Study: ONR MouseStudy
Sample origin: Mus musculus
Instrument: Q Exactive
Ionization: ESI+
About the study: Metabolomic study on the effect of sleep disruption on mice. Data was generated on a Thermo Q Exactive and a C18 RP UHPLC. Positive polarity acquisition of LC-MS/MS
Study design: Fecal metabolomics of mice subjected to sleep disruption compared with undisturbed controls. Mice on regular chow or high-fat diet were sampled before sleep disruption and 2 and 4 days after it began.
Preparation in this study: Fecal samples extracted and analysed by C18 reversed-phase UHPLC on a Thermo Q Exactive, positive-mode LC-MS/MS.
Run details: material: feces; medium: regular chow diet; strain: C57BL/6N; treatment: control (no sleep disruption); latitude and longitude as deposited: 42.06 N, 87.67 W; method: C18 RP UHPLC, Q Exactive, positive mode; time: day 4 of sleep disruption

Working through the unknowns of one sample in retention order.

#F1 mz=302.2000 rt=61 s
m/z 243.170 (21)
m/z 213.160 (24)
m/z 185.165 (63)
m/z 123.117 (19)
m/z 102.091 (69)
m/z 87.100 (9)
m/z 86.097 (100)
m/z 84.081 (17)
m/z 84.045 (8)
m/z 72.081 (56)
Fragments with one fitting formula: 123.117 C9H15+, 86.097 C5H12N+, 84.081 C5H10N+, 84.045 C4H6NO+, 72.081 C4H10N+.

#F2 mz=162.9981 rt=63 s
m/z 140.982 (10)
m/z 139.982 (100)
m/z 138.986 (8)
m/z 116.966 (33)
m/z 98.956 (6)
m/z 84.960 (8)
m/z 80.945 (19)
Reads as inorganic or metal-containing ion. Confidence 0.80.

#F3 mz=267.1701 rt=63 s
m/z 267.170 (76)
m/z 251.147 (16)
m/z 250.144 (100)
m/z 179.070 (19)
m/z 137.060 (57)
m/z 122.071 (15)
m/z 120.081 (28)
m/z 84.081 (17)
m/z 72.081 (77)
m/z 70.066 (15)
Tentatively COc1cc(CCC(=O)NCCCCN)ccc1O (C14H22N2O3, [M+H]+). Confidence 0.61.
Structure candidates for C14H22N2O3 [M+H]+, most likely first: 61% COc1cc(CCC(=O)NCCCCN)ccc1O; 4% COc1ccc(CCC(=O)NCCCCN)cc1O (in silico); 35% something else
Peaks: 267.170 precursor; 250.144 C14H20NO3+ loss of NH3; 179.070 C10H11O3+ loss of C4H12N2; 137.060 C8H9O2+; 120.081 C8H10N+; 84.081 C5H10N+; 72.081 C4H10N+; 70.066 C4H8N+

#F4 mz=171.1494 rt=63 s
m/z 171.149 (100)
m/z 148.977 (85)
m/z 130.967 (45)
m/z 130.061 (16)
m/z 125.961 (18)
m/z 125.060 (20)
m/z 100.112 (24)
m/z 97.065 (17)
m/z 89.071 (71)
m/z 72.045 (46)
Ion C9H19N2O+, likely [M+H]+ of C9H18N2O; structure open.

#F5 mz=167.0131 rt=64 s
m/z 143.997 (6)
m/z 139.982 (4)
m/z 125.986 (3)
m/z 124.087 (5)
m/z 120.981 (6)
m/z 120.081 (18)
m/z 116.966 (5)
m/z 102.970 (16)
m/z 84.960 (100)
Reads as calcium adduct ion (CaC5H7N2O2+). Confidence 0.86.

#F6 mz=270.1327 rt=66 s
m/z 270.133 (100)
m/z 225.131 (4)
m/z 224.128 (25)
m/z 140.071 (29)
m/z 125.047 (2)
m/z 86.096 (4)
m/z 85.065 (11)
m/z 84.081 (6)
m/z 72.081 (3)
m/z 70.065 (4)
Ion C13H20NO5+, likely [M+H]+ of C13H19NO5; structure open. Confidence 0.90.
Peaks: 270.133 precursor; 224.128 C12H18NO3+ loss of CH2O2; 140.071 C7H10NO2+; 86.096 C5H12N+; 85.065 C5H9O+; 84.081 C5H10N+; 72.081 C4H10N+; 70.065 C4H8N+

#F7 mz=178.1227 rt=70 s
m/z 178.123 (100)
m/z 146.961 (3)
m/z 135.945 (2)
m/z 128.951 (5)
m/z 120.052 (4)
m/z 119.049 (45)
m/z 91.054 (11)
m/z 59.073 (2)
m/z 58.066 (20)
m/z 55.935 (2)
[M]+ of C11H16NO, probably trimethyl(phenacyl)azanium, C[N+](C)(C)CC(=O)c1ccccc1. A better scan would help confirm this. Confidence 0.72.
Structure candidates for C11H16NO [M]+, most likely first: 72% trimethyl(phenacyl)azanium, C[N+](C)(C)CC(=O)c1ccccc1; 28% something else
Peaks: 178.123 precursor; 119.049 C8H7O+ loss of C3H9N; 91.054 C7H7+ loss of C4H9NO; 58.066 C3H8N+ dimethyliminium

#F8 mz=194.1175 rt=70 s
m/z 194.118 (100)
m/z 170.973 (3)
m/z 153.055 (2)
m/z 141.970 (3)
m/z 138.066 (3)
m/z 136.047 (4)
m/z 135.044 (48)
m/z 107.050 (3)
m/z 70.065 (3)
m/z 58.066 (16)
Ion C11H16NO2+, likely [M]+ of C11H16NO2; structure open. Confidence 0.84.
Structure candidates for C11H16NO2 [M]+, most likely first: 55% (4-carboxyphenyl)methyl-trimethylazanium, C[N+](C)(C)Cc1ccc(C(=O)O)cc1; 6% (3-carboxyphenyl)methyl-trimethylazanium, C[N+](C)(C)Cc1cccc(C(=O)O)c1; 39% something else
Peaks: 194.118 precursor; 135.044 C8H7O2+ loss of C3H9N; 107.050 C7H7O+ loss of C4H9NO; 70.065 C4H8N+; 58.066 C3H8N+

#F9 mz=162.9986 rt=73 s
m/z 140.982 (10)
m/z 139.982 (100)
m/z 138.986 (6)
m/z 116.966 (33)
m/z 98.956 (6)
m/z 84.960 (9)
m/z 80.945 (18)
Reads as inorganic or metal-containing ion. Confidence 0.80.

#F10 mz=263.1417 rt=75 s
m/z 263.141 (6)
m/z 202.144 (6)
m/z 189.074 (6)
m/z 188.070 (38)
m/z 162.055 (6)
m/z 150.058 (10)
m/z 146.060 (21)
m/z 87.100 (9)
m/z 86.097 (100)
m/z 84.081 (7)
[M+H]+ of C11H22N2O3S; a weak lead is H-Ile-Met-OH, CCC(C)C(N)C(=O)NC(CCSC)C(=O)O or something close to it. Likely class: Carboxylic acids and derivatives. Confidence 0.70.
Structure candidates for C11H22N2O3S [M+H]+, most likely first: 45% H-Ile-Met-OH, CCC(C)C(N)C(=O)NC(CCSC)C(=O)O; 5% Leu-met, CSCCC(NC(=O)C(N)CC(C)C)C(=O)O; 50% something else
Peaks: 263.141 precursor; 202.144 C10H20NO3+ loss of CH3NS; 150.058 C5H12NO2S+; 86.097 C5H12N+; 84.081 C5H10N+

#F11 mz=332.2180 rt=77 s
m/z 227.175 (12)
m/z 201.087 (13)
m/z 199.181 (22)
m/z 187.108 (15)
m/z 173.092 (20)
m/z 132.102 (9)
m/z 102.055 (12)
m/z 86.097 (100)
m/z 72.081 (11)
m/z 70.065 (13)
Ion C15H30N3O5+, likely [M+H]+ of C15H29N3O5; structure open. Likely class: Polypeptides. Confidence 0.96.
Structure candidates for C15H29N3O5 [M+H]+, most likely first: 9% Ile-Ile-Ser, CCC(C)C(N)C(=O)NC(C(=O)NC(CO)C(=O)O)C(C)CC; 8% Ile-Leu-Ser, CCC(C)C(N)C(=O)NC(CC(C)C)C(=O)NC(CO)C(=O)O; 7% Leu-Ile-Ser, CCC(C)C(NC(=O)C(N)CC(C)C)C(=O)NC(CO)C(=O)O; 5% Leu-Leu-Ser, CC(C)CC(N)C(=O)NC(CC(C)C)C(=O)NC(CO)C(=O)O; 71% something else
Peaks: 227.175 C12H23N2O2+; 201.087 C8H13N2O4+; 199.181 C11H23N2O+; 187.108 C8H15N2O3+; 173.092 C7H13N2O3+; 132.102 C6H14NO2+; 102.055 C4H8NO2+; 86.097 C5H12N+; 72.081 C4H10N+; 70.065 C4H8N+

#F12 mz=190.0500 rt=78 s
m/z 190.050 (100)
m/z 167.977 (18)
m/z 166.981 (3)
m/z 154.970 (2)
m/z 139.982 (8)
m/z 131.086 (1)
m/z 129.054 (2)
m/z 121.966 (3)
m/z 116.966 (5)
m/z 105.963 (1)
Best ion formula, uncertain: C10H8NO3+.

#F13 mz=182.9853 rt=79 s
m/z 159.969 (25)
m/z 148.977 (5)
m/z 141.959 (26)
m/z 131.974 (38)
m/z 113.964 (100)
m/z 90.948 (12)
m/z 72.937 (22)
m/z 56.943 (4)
Reads as inorganic or metal-containing ion. Confidence 0.80.

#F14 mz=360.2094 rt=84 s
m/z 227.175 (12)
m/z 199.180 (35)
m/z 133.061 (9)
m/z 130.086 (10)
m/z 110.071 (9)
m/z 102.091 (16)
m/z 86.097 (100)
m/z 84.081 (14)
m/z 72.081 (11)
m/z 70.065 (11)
[M+H]+ of C16H29N3O6; a weak lead is Leu-Ile-Asp, CCC(C)C(NC(=O)C(N)CC(C)C)C(=O)NC(CC(=O)O)C(=O)O or something close to it. Confidence 0.50.
Peaks: 227.175 C12H23N2O2+; 199.180 C11H23N2O+; 133.061 C4H9N2O3+; 130.086 C6H12NO2+; 110.071 C5H8N3+; 102.091 C5H12NO+; 86.097 C5H12N+; 84.081 C5H10N+; 72.081 C4H10N+; 70.065 C4H8N+

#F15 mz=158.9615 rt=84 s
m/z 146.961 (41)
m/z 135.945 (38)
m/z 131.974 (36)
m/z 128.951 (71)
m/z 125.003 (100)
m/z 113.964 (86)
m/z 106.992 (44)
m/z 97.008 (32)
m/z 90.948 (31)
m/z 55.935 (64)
Reads as inorganic or metal-containing ion. Confidence 0.80.

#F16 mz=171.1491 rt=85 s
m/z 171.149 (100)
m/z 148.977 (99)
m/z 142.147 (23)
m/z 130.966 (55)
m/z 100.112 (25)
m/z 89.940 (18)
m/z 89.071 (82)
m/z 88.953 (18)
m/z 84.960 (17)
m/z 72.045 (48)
Ion C9H19N2O+, likely [M+H]+ of C9H18N2O; structure open.

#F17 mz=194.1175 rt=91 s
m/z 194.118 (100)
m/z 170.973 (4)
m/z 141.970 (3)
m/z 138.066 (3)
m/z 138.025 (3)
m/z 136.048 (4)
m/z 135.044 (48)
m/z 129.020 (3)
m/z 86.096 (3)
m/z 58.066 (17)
Ion C11H16NO2+, likely [M]+ of C11H16NO2; structure open. Confidence 0.84.
Structure candidates for C11H16NO2 [M]+, most likely first: 55% (4-carboxyphenyl)methyl-trimethylazanium, C[N+](C)(C)Cc1ccc(C(=O)O)cc1; 6% (3-carboxyphenyl)methyl-trimethylazanium, C[N+](C)(C)Cc1cccc(C(=O)O)c1; 39% something else
Peaks: 194.118 precursor; 135.044 C8H7O2+ loss of C3H9N; 86.096 C5H12N+; 58.066 C3H8N+

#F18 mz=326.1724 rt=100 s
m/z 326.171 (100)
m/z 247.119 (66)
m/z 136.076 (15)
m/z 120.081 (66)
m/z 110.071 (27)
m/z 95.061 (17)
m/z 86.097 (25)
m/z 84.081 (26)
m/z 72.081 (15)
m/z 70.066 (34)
Ion C15H24N3O5+, likely [M+H]+ of C15H23N3O5; structure open. Likely class: Carboxylic acids and derivatives. Confidence 0.84.
Peaks: 326.171 precursor; 247.119 C14H17NO3+•; 136.076 C8H10NO+; 120.081 C8H10N+; 110.071 C5H8N3+; 95.061 C5H7N2+; 86.097 C5H12N+; 84.081 C5H10N+; 72.081 C4H10N+; 70.066 C4H8N+

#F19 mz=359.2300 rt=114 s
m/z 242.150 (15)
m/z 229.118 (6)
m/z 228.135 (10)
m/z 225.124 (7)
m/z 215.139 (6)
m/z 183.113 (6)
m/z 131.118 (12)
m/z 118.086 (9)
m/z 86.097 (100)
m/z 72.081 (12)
[M+H]+ of C16H30N4O5; a weak lead is Ile-Gln-Val, CCC(C)C(N)C(=O)NC(CCC(N)=O)C(=O)NC(C(=O)O)C(C)C or something close to it. Likely class: Carboxylic acids and derivatives. Confidence 0.52.
Structure candidates for C16H30N4O5 [M+H]+, most likely first: 38% Ile-Gln-Val, CCC(C)C(N)C(=O)NC(CCC(N)=O)C(=O)NC(C(=O)O)C(C)C; 11% Leu-Gln-Val, CC(C)CC(N)C(=O)NC(CCC(N)=O)C(=O)NC(C(=O)O)C(C)C; 51% something else
Peaks: 242.150 C11H20N3O3+; 229.118 C10H17N2O4+; 228.135 C10H18N3O3+; 225.124 C11H17N2O3+; 215.139 C10H19N2O3+; 183.113 C9H15N2O2+; 131.118 C6H15N2O+; 118.086 C5H12NO2+; 86.097 C5H12N+; 72.081 C4H10N+

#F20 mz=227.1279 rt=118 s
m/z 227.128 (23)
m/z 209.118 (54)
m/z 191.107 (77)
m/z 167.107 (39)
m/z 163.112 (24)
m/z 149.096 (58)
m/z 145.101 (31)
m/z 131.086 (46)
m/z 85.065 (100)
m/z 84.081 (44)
Mass differences fit H2O to 209.118, 2 H2O to 191.107, C2H4O2 to 167.107, CH2O2 + H2O to 163.112. Fragments with one fitting formula: 84.081 C5H10N+.

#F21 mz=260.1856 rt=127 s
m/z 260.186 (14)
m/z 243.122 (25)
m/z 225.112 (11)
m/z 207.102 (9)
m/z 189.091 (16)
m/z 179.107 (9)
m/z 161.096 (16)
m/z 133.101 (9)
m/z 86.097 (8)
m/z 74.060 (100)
Best ion formula, uncertain: C13H26NO4+. Confidence 0.74.
Peaks: 260.186 precursor; 179.107 C11H15O2+ loss of C2H11NO2; 161.096 C11H13O+ loss of C2H13NO3; 133.101 C10H13+; 86.097 C5H12N+; 74.060 C3H8NO+

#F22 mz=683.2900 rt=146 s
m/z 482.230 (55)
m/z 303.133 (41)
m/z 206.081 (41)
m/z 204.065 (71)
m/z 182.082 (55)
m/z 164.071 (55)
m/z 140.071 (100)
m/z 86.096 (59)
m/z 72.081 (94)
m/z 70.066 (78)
Best ion formula, uncertain: C29H43N6O13+. The call may need more than this one scan. Confidence 0.56.
Peaks: 206.081 C11H12NO3+; 204.065 C11H10NO3+; 182.082 C9H12NO3+; 164.071 C9H10NO2+; 140.071 C7H10NO2+; 86.096 C5H12N+; 72.081 C4H10N+; 70.066 C4H8N+

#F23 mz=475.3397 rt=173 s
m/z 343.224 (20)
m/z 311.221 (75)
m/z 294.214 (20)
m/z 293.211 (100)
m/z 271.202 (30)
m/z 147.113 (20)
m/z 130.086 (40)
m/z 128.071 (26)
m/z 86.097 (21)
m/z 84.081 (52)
Best ion formula, uncertain: C24H47N2O7+. Confidence 0.59.
Peaks: 343.224 C17H31N2O5+; 311.221 C18H31O4+; 271.202 C14H27N2O3+; 147.113 C6H15N2O2+; 130.086 C6H12NO2+; 128.071 C6H10NO2+; 86.097 C5H12N+; 84.081 C5H10N+

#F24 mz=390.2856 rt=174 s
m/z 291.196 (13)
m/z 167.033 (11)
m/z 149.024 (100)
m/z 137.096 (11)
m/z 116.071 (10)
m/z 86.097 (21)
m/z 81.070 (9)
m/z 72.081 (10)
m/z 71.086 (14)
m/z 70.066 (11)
Best ion formula, uncertain: C20H40NO6+. A better scan would help confirm this. Confidence 0.68.
Peaks: 291.196 C18H27O3+ loss of C2H13NO3; 167.033 C8H7O4+; 149.024 C8H5O3+; 137.096 C9H13O+; 116.071 C5H10NO2+; 86.097 C5H12N+; 81.070 C6H9+; 72.081 C4H10N+; 71.086 C5H11+; 70.066 C4H8N+

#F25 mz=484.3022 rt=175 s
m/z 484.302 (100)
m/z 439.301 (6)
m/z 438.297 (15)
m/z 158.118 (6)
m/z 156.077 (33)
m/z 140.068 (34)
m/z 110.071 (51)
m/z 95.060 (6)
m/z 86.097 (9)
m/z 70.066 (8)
Ion C24H42N3O7+, likely [M+H]+ of C24H41N3O7; structure open. Likely class: Carboxylic acids and derivatives. A better scan would help confirm this. Confidence 0.76.
Peaks: 484.302 precursor; 438.297 C23H40N3O5+ loss of CH2O2; 158.118 C8H16NO2+; 156.077 C6H10N3O2+; 110.071 C5H8N3+; 95.060 C5H7N2+; 86.097 C5H12N+; 70.066 C4H8N+

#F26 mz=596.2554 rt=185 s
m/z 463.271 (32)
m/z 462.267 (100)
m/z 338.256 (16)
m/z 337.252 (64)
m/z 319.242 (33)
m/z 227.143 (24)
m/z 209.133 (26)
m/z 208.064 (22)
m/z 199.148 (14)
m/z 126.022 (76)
[M+H]+ of C26H45NO10S2; a weak lead is 3-Sulfocholyltaurine, CC(CCC(=O)NCCS(=O)(=O)O)C1CCC2C3C(O)CC4CC(OS(=O)(=O)O)CCC4(C)C3CC(O)C12C or something close to it. Confidence 0.52.
Structure candidates for C26H45NO10S2 [M+H]+, most likely first: 40% 3-Sulfocholyltaurine, CC(CCC(=O)NCCS(=O)(=O)O)C1CCC2C3C(O)CC4CC(OS(=O)(=O)O)CCC4(C)C3CC(O)C12C; 13% CC(CCC(=O)NCCS(=O)(=O)O)C1CCC2C3C(OS(=O)(=O)O)CC4CC(O)CCC4(C)C3CC(O)C12C; 6% CC(CCC(=O)NCCS(=O)(=O)O)C1CCC2C3C(OS(=O)(=O)O)C(O)C4CC(O)CCC4(C)C3CCC12C; 41% something else
Peaks: 337.252 C24H33O+; 319.242 C24H31+; 227.143 C16H19O+; 209.133 C16H17+; 208.064 C7H14NO4S+; 199.148 C15H19+; 126.022 C2H8NO3S+

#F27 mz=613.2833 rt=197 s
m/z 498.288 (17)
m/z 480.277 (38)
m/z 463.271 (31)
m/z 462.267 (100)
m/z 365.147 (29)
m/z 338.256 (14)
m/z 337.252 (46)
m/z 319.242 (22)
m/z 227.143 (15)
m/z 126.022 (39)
[M+NH4]+ of C26H45NO10S2; a weak lead is 3-Sulfocholyltaurine, CC(CCC(=O)NCCS(=O)(=O)O)C1CCC2C3C(O)CC4CC(OS(=O)(=O)O)CCC4(C)C3CC(O)C12C or something close to it. Confidence 0.52.
Structure candidates for C26H45NO10S2 [M+NH4]+, most likely first: 28% 3-Sulfocholyltaurine, CC(CCC(=O)NCCS(=O)(=O)O)C1CCC2C3C(O)CC4CC(OS(=O)(=O)O)CCC4(C)C3CC(O)C12C; 14% CC(CCC(=O)NCCS(=O)(=O)O)C1CCC2C3C(OS(=O)(=O)O)CC4CC(O)CCC4(C)C3CC(O)C12C; 3% CC(CCC(=O)NCCS(=O)(=O)O)C1CCC2C3C(O)CC4CC(O)CCC4(C)C3CC(OS(=O)(=O)O)C12C (in silico); 55% something else
Peaks: 480.277 C22H42NO10+; 462.267 C22H40NO9+; 365.147 C16H29O5S2+; 227.143 C16H19O+; 126.022 C2H8NO3S+

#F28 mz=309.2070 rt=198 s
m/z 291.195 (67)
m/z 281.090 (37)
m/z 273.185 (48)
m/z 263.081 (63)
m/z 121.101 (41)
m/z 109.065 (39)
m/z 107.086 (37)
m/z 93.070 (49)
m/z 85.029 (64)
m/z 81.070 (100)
Fragments with one fitting formula: 107.086 C8H11+, 93.070 C7H9+, 85.029 C4H5O2+, 81.070 C6H9+.

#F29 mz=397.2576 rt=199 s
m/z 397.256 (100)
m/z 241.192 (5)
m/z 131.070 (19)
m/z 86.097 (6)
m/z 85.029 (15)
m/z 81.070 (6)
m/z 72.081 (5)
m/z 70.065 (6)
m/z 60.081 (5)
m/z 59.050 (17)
Fragments with one fitting formula: 86.097 C5H12N+, 85.029 C4H5O2+, 81.070 C6H9+, 72.081 C4H10N+, 70.065 C4H8N+, 60.081 C3H10N+, 59.050 C3H7O+.

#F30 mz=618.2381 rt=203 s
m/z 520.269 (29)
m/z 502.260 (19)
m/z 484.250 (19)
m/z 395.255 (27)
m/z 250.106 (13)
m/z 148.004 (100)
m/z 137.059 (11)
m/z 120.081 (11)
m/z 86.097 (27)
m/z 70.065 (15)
[M+Na]+ of C26H45NO10S2; a weak lead is 3-Sulfocholyltaurine, CC(CCC(=O)NCCS(=O)(=O)O)C1CCC2C3C(O)CC4CC(OS(=O)(=O)O)CCC4(C)C3CC(O)C12C or something close to it. Confidence 0.51.
Structure candidates for C26H45NO10S2 [M+Na]+, most likely first: 13% 3-Sulfocholyltaurine, CC(CCC(=O)NCCS(=O)(=O)O)C1CCC2C3C(O)CC4CC(OS(=O)(=O)O)CCC4(C)C3CC(O)C12C; 9% CC(CCC(=O)NCCS(=O)(=O)O)C1CCC2C3C(OS(=O)(=O)O)CC4CC(O)CCC4(C)C3CC(O)C12C; 7% CC(CCC(=O)NCCS(=O)(=O)O)C1CCC2C3C(OS(=O)(=O)O)C(O)C4CC(O)CCC4(C)C3CCC12C; 71% something else
Peaks: 520.269 C26H43NNaO6S+ loss of H2O4S; 137.059 C8H9O2+; 120.081 C8H10N+; 86.097 C5H12N+; 70.065 C4H8N+

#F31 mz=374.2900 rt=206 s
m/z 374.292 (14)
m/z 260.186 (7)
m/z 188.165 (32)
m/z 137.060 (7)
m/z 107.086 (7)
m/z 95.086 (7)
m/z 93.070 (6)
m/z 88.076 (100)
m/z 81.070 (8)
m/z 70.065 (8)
Best ion formula, uncertain: C20H40NO5+. A better scan would help confirm this. Confidence 0.74.
Peaks: 374.292 precursor; 260.186 C13H26NO4+; 188.165 C10H22NO2+; 137.060 C8H9O2+; 107.086 C8H11+; 95.086 C7H11+; 93.070 C7H9+; 88.076 C4H10NO+; 81.070 C6H9+; 70.065 C4H8N+

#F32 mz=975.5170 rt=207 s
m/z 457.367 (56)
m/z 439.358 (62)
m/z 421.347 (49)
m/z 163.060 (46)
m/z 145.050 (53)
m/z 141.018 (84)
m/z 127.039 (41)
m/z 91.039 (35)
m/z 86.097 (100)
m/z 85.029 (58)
Fragments with one fitting formula: 91.039 C3H7O3+, 86.097 C5H12N+, 85.029 C4H5O2+.

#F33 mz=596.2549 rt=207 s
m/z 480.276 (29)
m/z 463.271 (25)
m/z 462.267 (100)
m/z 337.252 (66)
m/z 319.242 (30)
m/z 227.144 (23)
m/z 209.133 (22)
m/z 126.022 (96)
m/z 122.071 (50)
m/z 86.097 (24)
[M+H]+ of C26H45NO10S2; a weak lead is 3-Sulfocholyltaurine, CC(CCC(=O)NCCS(=O)(=O)O)C1CCC2C3C(O)CC4CC(OS(=O)(=O)O)CCC4(C)C3CC(O)C12C or something close to it. Likely class: Steroids and steroid derivatives. Confidence 0.52.
Structure candidates for C26H45NO10S2 [M+H]+, most likely first: 15% 3-Sulfocholyltaurine, CC(CCC(=O)NCCS(=O)(=O)O)C1CCC2C3C(O)CC4CC(OS(=O)(=O)O)CCC4(C)C3CC(O)C12C; 9% CC(CCC(=O)NCCS(=O)(=O)O)C1CCC2C3C(OS(=O)(=O)O)CC4CC(O)CCC4(C)C3CC(O)C12C; 5% CC(CCC(=O)NCCS(=O)(=O)O)C1CCC2C3C(OS(=O)(=O)O)C(O)C4CC(O)CCC4(C)C3CCC12C; 71% something else
Peaks: 337.252 C24H33O+; 319.242 C24H31+; 227.144 C16H19O+; 209.133 C16H17+; 126.022 C2H8NO3S+; 86.097 C5H12N+

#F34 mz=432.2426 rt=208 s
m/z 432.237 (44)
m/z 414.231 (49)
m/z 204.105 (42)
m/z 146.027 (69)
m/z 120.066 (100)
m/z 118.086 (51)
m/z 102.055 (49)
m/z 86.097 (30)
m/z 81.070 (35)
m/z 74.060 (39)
Best ion formula, uncertain: C21H38NO6S+. A better scan would help confirm this. Confidence 0.77.
Peaks: 432.237 precursor; 414.231 C21H36NO5S+ loss of H2O; 204.105 C9H18NO2S+; 146.027 C5H8NO2S+; 120.066 C4H10NO3+; 118.086 C5H12NO2+; 102.055 C4H8NO2+; 86.097 C5H12N+; 81.070 C6H9+; 74.060 C3H8NO+
